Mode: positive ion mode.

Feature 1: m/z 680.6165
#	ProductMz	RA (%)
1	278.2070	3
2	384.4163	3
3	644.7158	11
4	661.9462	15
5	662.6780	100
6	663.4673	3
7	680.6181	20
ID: Likely inorganic or metal-containing ion. A better scan would help confirm this. Confidence 0.78. RT = 1369 s

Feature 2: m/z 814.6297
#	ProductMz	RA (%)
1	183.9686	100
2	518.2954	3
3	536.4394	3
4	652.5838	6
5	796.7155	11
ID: Best ion formula, uncertain: C46H89NO8P+. Much of the strong signal is not assigned to this ion. RT = 1370 s

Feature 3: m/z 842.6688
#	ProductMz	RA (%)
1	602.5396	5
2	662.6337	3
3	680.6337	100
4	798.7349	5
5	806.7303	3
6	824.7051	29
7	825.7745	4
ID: Likely formula C48H91NO10 ([M+H]+, ion C48H92NO10+). A better scan would help confirm this. Confidence 0.75. RT = 1348 s

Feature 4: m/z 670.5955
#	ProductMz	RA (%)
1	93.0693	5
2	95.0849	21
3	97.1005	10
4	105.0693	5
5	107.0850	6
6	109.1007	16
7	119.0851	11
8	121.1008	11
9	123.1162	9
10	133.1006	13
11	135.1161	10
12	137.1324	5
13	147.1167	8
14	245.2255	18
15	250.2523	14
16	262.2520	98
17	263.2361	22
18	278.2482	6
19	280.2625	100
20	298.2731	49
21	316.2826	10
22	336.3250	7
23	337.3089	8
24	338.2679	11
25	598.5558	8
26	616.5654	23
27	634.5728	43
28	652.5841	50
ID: Precursor loses H2O to 652.5841, 2 H2O to 634.5728, 3 H2O to 616.5654. A weak lead: Cer 40:1;O5, C40H79NO6, [M+H]+. Confidence 0.86. RT = 1356 s

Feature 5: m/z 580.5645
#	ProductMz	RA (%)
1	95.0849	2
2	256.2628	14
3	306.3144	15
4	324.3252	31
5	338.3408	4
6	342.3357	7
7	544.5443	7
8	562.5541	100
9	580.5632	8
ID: Precursor loses H2O to 562.5541. A weak lead: Cer 37:1;O2, C37H73NO3, [M+H]+. Confidence 0.54. RT = 1359 s

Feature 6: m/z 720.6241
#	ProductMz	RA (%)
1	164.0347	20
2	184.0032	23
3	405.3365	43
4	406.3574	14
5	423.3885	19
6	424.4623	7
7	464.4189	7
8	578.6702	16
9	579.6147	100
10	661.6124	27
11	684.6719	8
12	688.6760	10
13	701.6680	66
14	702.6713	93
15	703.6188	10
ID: Best ion formula, uncertain: C41H87NO6P+. A better scan would help confirm this. RT = 1358 s

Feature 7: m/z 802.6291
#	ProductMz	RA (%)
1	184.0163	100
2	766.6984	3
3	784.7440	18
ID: Best ion formula, uncertain: C45H89NO8P+. A better scan would help confirm this. RT = 1363 s

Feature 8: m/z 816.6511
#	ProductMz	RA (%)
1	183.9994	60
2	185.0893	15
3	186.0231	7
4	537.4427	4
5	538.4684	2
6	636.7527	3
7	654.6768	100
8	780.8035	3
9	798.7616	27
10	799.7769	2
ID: Likely formula C46H89NO10 ([M+H]+, ion C46H90NO10+). A better scan would help confirm this. Confidence 0.81. RT = 1359 s

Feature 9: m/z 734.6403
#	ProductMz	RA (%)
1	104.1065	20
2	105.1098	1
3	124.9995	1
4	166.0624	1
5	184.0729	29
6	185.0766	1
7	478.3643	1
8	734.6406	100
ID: A weak lead: PC O-34:0, C42H88NO6P, [M+H]+. Confidence 0.57. RT = 1370 s

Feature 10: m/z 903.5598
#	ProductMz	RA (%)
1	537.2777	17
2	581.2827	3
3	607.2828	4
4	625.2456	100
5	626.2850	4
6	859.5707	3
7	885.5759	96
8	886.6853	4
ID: Best ion formula, uncertain: C55H75N4O7+. A better scan would help confirm this. Much of the strong signal is not assigned to this ion. RT = 1376 s

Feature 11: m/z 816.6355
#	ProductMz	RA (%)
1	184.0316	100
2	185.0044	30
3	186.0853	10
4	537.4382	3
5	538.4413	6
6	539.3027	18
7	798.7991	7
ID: Best ion formula, uncertain: C46H89NO8P+. What was isolated is the M+2 isotope of that ion. RT = 1374 s

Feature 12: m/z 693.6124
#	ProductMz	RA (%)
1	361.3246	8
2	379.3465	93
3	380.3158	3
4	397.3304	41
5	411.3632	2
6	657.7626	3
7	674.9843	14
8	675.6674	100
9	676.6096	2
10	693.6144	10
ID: Composition C42H81N2O5+; not identified further. A better scan would help confirm this. RT = 1358 s

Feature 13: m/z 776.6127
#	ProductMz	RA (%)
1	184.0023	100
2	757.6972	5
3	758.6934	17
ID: Best ion formula, uncertain: C43H87NO8P+. A better scan would help confirm this. RT = 1344 s

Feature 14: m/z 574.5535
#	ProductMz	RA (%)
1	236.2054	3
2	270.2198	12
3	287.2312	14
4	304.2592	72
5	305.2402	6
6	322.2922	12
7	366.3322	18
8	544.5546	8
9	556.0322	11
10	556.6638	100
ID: Composition C38H72NO2+; not identified further. A better scan would help confirm this. Much of the strong signal is not assigned to this ion. RT = 1374 s

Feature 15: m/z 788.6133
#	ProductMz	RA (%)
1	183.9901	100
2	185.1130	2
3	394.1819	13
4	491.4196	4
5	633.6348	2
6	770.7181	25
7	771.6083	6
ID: Best ion formula, uncertain: C44H87NO8P+. Much of the strong signal is not assigned to this ion. RT = 1361 s

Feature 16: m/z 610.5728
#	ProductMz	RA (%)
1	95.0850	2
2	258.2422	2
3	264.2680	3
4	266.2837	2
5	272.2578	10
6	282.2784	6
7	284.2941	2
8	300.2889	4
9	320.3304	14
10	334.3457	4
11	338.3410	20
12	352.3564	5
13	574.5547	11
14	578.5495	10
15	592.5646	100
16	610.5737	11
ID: Precursor loses H2O to 592.5646. Best ion formula, uncertain: C38H76NO4+. Confidence 0.78. RT = 1364 s

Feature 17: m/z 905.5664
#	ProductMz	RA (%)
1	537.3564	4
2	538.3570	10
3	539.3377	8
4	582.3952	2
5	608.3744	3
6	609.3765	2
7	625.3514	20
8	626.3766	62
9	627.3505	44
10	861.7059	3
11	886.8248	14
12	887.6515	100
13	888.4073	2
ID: Best ion formula, uncertain: C55H75N4O7+. What was isolated is the M+2 isotope of that ion. Confidence 0.73. RT = 1368 s

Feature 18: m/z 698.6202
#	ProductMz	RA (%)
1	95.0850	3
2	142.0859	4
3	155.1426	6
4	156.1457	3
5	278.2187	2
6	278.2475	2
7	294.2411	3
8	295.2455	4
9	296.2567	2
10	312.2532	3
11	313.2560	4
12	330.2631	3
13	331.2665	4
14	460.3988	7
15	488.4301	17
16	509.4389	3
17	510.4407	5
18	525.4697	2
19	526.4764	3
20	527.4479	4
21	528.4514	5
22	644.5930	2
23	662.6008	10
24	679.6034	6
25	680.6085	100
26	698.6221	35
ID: Likely inorganic or metal-containing ion. A better scan would help confirm this. Confidence 0.78. RT = 1363 s

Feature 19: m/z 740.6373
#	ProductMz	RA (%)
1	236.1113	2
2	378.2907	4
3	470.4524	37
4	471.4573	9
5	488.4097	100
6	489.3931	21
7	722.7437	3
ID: Composition C44H86NO7+; not identified further. A better scan would help confirm this. RT = 1346 s

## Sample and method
Source given for the study: soil microbial community
Acquired on: LTQ Orbitrap Velos Pro
Method: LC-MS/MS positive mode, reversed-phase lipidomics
Time: 0 min after wet-up
Treatment: dry soil, no rewetting
Material: arid grassland soil
Data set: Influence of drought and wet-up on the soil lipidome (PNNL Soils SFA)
Tags: soil lipidomics, drought, wet-up
